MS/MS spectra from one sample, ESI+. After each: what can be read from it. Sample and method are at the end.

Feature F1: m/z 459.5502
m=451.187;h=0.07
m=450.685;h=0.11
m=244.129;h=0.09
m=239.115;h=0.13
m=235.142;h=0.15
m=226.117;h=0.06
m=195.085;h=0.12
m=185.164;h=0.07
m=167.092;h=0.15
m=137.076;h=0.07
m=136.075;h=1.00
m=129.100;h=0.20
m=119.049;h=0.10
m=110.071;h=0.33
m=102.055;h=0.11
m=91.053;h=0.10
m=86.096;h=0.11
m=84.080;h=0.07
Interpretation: Low-mass fragments fit 102.055 C4H8NO2+, 86.096 C5H12N+, 84.080 C5H10N+. It comes off at 2.7 min.

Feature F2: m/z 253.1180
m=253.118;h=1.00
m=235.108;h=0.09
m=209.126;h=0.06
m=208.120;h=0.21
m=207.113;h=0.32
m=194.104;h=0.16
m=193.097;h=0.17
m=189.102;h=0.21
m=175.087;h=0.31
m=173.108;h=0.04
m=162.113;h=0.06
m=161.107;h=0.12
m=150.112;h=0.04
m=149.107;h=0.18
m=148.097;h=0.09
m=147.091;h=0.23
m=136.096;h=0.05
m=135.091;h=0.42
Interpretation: Tentatively 3-ethyl-2,5-pyrazinedipropanoic acid, CCc1nc(CCC(=O)O)cnc1CCC(=O)O (C12H16N2O4, [M+H]+). Estimated probability 0.56. It comes off at 2.9 min.
Structure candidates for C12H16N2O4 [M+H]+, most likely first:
- 3-ethyl-2,5-pyrazinedipropanoic acid, CCc1nc(CCC(=O)O)cnc1CCC(=O)O 0.56
- Cc1nc(CCC(=O)O)c(C)nc1CCC(=O)O 0.11
- other 0.33
Peak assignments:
- m/z 135.091 C8H11N2+ loss of C4H6O4
- m/z 147.091 C9H11N2+ loss of C3H6O4
- m/z 149.107 C9H13N2+ loss of C3H4O4
- m/z 161.107 C10H13N2+ loss of C2H4O4
- m/z 189.102 C11H13N2O+ loss of CH2O2 + H2O
- m/z 193.097 C10H13N2O2+ loss of C2H4O2
- m/z 207.113 C11H15N2O2+ loss of CH2O2
- m/z 209.126 C11H17N2O2+ loss of CO2
- m/z 253.118 precursor

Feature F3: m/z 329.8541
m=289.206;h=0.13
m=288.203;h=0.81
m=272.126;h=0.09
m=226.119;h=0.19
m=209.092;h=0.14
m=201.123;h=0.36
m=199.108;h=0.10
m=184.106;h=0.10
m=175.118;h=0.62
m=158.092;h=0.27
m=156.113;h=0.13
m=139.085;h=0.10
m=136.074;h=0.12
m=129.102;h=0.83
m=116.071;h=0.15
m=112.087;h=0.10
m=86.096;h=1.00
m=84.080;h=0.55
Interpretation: Low-mass fragments fit 116.071 C5H10NO2+, 86.096 C5H12N+, 84.080 C5H10N+. Possible markers: 86.096 (leucine or isoleucine immonium), 84.080 (lysine or pipecolate immonium). It comes off at 3.0 min.

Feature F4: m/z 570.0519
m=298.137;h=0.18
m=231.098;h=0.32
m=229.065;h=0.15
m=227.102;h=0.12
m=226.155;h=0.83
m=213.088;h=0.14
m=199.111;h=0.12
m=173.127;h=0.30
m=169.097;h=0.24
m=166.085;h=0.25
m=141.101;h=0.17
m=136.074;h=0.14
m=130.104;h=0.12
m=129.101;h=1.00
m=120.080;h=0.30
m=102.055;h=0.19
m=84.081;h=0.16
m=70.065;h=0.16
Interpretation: Low-mass fragments fit 120.080 C8H10N+, 102.055 C4H8NO2+, 84.081 C5H10N+, 70.065 C4H8N+. Possible markers: 120.080 (phenylalanine immonium), 84.081 (lysine or pipecolate immonium), 70.065 (proline immonium). It comes off at 3.3 min.

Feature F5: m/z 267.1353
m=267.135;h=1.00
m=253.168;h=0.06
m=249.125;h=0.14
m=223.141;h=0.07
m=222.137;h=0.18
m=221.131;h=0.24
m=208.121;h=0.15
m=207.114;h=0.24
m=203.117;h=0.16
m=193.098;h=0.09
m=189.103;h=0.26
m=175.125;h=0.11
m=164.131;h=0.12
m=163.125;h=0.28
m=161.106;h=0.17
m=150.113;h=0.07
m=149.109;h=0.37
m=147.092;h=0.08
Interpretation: Losses from the precursor: H2O to 249.125, CH2O2 to 221.131, C2H4O2 to 207.114. Ranked ion formulas (unconfirmed): C10H23N2O4S+, score 0.61; C11H24O5P+, score 0.34. Top candidate: [M+H]+ of C10H22N2O4S. If C10H23N2O4S+: main product ions: 249.125 C10H21N2O3S+, 221.131 C9H21N2O2S+, 207.114 C8H19N2O2S+, 193.098 C7H17N2O2S+, 189.103 C8H17N2OS+, 175.125 C8H19N2S+, 163.125 C7H19N2S+, 161.106 C10H13N2+, 149.109 C6H17N2S+, 147.092 C6H15N2S+. It comes off at 3.6 min.

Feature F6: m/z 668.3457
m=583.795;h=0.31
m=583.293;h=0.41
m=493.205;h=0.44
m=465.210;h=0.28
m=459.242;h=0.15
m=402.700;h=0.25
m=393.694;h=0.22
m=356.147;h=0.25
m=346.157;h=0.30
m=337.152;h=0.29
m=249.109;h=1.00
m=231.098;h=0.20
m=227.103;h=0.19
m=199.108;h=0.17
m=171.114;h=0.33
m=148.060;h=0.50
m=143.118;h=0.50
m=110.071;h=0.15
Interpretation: No confident match or formula. It comes off at 3.6 min.

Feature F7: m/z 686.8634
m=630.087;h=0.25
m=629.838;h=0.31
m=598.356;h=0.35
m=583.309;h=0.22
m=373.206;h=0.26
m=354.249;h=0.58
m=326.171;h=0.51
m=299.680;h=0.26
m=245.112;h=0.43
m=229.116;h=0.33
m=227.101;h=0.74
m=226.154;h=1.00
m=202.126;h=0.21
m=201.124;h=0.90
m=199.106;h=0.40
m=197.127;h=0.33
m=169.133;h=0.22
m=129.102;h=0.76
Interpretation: No annotation. It comes off at 3.8 min.

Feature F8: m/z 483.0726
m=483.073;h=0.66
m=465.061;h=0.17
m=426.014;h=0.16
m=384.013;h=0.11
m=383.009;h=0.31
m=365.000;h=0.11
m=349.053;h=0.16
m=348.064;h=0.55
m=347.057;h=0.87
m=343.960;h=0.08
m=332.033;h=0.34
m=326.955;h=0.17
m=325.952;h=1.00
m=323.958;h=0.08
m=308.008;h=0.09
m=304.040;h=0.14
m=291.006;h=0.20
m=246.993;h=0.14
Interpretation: Losses from the precursor: H2O to 465.061. Ranked ion formulas (unconfirmed): C14H20N4O13P+, score 0.45. It comes off at 4.0 min.

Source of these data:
Source given for the study: food metagenome
Mass spectrometer: maXis
Method: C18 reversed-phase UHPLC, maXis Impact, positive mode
Material: turkey
Extract: ethanol
Dataset: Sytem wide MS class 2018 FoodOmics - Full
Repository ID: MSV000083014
